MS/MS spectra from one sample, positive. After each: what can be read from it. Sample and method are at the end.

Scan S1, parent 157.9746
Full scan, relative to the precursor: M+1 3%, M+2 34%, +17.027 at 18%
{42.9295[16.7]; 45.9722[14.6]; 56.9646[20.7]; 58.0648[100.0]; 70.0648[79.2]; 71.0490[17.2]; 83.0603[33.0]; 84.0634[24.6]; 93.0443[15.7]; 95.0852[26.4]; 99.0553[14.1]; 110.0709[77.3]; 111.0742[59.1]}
Not annotated. RT 9.5 min. Energy setting: 35.

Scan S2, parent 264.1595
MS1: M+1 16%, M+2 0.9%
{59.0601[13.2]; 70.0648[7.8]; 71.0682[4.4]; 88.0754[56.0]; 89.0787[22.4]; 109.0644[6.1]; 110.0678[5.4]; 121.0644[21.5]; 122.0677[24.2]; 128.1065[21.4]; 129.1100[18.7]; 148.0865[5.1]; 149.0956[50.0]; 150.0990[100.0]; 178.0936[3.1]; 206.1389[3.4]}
Likely formula C15H21NO3 ([M+H]+, ion C15H22NO3+). Some main peaks are unassigned, so the spectrum may be mixed. RT 9.6 min. Energy setting: 35.

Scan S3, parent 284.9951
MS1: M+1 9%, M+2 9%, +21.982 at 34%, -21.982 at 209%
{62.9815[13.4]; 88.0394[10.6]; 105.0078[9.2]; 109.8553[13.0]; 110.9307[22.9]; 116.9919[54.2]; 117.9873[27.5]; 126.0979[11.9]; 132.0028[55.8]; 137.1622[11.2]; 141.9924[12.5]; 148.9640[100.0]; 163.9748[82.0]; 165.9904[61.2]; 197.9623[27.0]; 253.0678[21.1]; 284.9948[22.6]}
Reads as inorganic or metal-containing ion. RT 9.6 min. Energy setting: 35.

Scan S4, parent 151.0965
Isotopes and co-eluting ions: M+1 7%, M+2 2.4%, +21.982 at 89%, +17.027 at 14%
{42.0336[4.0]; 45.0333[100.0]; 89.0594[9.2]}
Likely Triethylene glycol, OCCOCCOCCO (C6H14O4, [M+H]+). RT 9.6 min. Energy setting: 35.
Structure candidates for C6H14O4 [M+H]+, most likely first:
Triethylene glycol, OCCOCCOCCO (77%)
other (23%)
Fragment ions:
45.0333: C2H5O+
89.0594: C4H9O2+ (piece *CCOCCO)

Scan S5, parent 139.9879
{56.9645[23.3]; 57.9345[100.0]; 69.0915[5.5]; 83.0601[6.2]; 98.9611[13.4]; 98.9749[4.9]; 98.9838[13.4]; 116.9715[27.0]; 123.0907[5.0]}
Reads as inorganic or metal-containing ion. The spectrum may be mixed. RT 9.6 min. Energy setting: 35.

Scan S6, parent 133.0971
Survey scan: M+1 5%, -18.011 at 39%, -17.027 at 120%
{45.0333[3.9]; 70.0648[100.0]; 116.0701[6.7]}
Likely Ornithine, NCCCC(N)C(=O)O (C5H12N2O2, [M+H]+). RT 9.6 min. Energy setting: 35.
Structure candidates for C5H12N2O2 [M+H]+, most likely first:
Ornithine, NCCCC(N)C(=O)O (82%)
other (18%)
Fragment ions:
70.0648: C4H8N+ (loss of CH5NO2)
116.0701: C5H10NO2+ (loss of NH3)

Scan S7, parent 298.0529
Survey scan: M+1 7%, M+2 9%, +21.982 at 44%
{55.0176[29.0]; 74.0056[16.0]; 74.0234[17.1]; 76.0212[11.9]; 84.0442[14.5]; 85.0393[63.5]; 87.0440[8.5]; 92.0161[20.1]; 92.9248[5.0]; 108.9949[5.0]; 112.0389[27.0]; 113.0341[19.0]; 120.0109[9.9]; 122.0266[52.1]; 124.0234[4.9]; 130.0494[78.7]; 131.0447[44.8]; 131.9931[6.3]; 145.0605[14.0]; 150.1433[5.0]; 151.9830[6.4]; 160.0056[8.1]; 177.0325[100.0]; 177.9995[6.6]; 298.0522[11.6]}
Likely Cystinylglycine, NC(CSSCC(N)C(=O)NCC(=O)O)C(=O)O or a close isomer (C8H15N3O5S2, [M+H]+). RT 9.6 min. Energy setting: 35.
Structure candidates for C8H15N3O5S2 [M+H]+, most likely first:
Cystinylglycine, NC(CSSCC(N)C(=O)NCC(=O)O)C(=O)O (83%)
NCC(=O)NC(CSSCC(N)C(=O)O)C(=O)O (4%)
other (13%)
Fragment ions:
55.0176: C3H3O+
74.0056: C2H4NS+
74.0234: C2H4NO2+
76.0212: C2H6NS+
84.0442: C4H6NO+
85.0393: C3H5N2O+
92.0161: C2H6NOS+
108.9949: C2H5O3S+
112.0389: C5H6NO2+
113.0341: C4H5N2O2+
120.0109: C3H6NO2S+
122.0266: C3H8NO2S+
124.0234: C2H6NO5+
130.0494: C5H8NO3+
131.0447: C4H7N2O3+
145.0605: C5H9N2O3+
151.9830: C3H6NO2S2+
160.0056: C5H6NO3S+
177.0325: C5H9N2O3S+
298.0522: C8H16N3O5S2+ precursor

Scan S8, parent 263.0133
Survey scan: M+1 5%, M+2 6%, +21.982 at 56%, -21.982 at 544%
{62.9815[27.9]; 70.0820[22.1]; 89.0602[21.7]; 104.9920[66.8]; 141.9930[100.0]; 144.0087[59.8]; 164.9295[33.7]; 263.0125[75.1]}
Likely Cystine, NC(CSSCC(N)C(=O)O)C(=O)O (C6H12N2O4S2, [M+Na]+). This scan alone may not settle the call. RT 9.6 min. Energy setting: 35.
Structure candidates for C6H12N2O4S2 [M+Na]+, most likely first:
Cystine, NC(CSSCC(N)C(=O)O)C(=O)O (83%)
other (17%)
Fragment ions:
89.0602: C4H9O2+
141.9930: C3H5NNaO2S+
144.0087: C3H7NNaO2S+
263.0125: C6H12N2NaO4S2+ precursor

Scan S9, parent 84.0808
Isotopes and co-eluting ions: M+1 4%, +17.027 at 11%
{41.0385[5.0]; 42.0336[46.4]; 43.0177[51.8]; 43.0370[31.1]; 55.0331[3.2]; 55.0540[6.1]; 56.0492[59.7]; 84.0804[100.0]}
Tentative composition C5H10N+. RT 9.6 min. Energy setting: 35.
Fragment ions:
41.0385: C3H5+ (loss of C2H5N)
42.0336: C2H4N+ (loss of C3H6)
55.0540: C4H7+ (loss of CH3N)
56.0492: C3H6N+ (loss of C2H4)
84.0804: C5H10N+ precursor

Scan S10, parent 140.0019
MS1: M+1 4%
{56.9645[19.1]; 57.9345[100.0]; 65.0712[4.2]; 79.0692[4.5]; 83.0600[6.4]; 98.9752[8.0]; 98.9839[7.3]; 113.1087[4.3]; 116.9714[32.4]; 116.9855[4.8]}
Reads as inorganic or metal-containing ion. RT 9.6 min. Energy setting: 35.

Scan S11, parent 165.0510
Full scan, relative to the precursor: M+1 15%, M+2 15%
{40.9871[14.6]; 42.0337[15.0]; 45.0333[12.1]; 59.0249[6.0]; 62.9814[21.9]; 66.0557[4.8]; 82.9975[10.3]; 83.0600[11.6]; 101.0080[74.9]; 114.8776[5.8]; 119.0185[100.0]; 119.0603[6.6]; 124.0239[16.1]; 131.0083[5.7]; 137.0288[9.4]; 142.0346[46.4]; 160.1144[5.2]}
Probably not a sample metabolite as such: magnesium adduct ion, MgC6H9N2O2+. RT 9.6 min. Energy setting: 35.

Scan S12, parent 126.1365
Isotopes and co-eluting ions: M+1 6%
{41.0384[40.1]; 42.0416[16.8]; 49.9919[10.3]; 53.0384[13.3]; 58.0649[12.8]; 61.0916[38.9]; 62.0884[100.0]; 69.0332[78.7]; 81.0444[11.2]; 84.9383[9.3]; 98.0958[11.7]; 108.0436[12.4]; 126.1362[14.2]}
Unknown. RT 9.6 min. Energy setting: 35.

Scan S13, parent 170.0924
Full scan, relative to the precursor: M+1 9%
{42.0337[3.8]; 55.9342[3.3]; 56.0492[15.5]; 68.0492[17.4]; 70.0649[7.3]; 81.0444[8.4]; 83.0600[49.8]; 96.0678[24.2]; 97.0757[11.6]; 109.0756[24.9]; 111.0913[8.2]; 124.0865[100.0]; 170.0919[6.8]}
Likely 1-Methyl-L-histidine, Cn1cnc(CC(N)C(=O)O)c1 (C7H11N3O2, [M+H]+). RT 9.6 min. Energy setting: 35.
Structure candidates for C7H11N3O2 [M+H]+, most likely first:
1-Methyl-L-histidine, Cn1cnc(CC(N)C(=O)O)c1 (88%)
other (12%)
Fragment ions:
56.0492: C3H6N+
68.0492: C4H6N+
70.0649: C4H8N+
81.0444: C4H5N2+ (piece *c1cn(C)cn1)
83.0600: C4H7N2+ (piece *c1cn(C)cn1)
97.0757: C5H9N2+ (piece *Cc1cn(C)cn1)
109.0756: C6H9N2+ (loss of CH3NO2)
111.0913: C6H11N2+ (loss of CHNO2)
124.0865: C6H10N3+ (loss of CH2O2)
170.0919: C7H12N3O2+ precursor

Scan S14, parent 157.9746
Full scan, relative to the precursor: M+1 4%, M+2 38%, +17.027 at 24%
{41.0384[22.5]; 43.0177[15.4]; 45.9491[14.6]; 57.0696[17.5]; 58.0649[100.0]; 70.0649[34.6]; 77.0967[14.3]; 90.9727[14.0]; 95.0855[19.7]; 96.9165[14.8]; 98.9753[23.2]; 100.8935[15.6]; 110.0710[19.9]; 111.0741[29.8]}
Not annotated. RT 9.6 min. Energy setting: 35.

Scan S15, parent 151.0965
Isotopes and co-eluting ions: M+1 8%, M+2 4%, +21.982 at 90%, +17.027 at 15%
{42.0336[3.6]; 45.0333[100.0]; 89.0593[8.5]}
Likely Triethylene glycol, OCCOCCOCCO (C6H14O4, [M+H]+). Likely class: Organooxygen compounds. RT 9.6 min. Energy setting: 35.
Structure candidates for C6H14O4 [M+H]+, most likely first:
Triethylene glycol, OCCOCCOCCO (77%)
other (23%)
Fragment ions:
45.0333: C2H5O+
89.0593: C4H9O2+ (piece *CCOCCO)

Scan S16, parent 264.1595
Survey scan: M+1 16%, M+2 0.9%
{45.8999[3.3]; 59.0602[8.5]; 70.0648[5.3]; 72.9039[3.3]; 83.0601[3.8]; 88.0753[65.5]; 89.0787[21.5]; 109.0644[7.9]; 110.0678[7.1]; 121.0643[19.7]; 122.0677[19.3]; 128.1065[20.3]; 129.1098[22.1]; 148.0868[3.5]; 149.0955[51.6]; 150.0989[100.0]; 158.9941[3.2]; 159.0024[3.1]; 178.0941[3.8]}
Likely formula C15H21NO3 ([M+H]+, ion C15H22NO3+). Some main peaks are unassigned, so the spectrum may be mixed. RT 9.6 min. Energy setting: 35.

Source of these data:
Organism or sample type: Homo sapiens
Acquired on: Thermo Orbitrap Fusion Lumos Tribrid
Clinical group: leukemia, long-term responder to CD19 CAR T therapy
Time: day 28 after CAR T infusion
Method: HILIC positive
Material: bone marrow serum
Treatment: CD19 CAR T cell therapy
This injection: sample source: Bone marrow serum
Dataset: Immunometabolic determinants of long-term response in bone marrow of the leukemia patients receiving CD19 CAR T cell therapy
